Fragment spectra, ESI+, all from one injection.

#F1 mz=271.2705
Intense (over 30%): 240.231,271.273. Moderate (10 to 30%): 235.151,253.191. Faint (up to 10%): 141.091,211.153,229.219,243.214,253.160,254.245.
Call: Losses from the precursor: NH3 to 254.245, CH5N to 240.231. Retention time: 17.0 min.

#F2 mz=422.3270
Intense (over 30%): 368.295 [C25H38NO+ (3 H2O lost)]. Moderate (10 to 30%): 337.257 [C24H33O+ (CH11NO3 lost)],386.305 [C25H40NO2+ (2 H2O lost)]. Faint (up to 10%): 114.089,227.184,241.184,260.199,319.246 [C24H31+ (CH13NO4 lost)],369.260,404.323.
Call: Tentative composition C25H44NO4+. Likely class: Steroids and steroid derivatives. Retention time: 17.0 min.

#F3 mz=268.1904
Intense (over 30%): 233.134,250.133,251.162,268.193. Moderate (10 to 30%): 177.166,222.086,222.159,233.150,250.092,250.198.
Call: Tentative composition C15H26NO3+. Retention time: 17.0 min.

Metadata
Instrument: TripleTOF 5600
Run type: pooled QC
Method: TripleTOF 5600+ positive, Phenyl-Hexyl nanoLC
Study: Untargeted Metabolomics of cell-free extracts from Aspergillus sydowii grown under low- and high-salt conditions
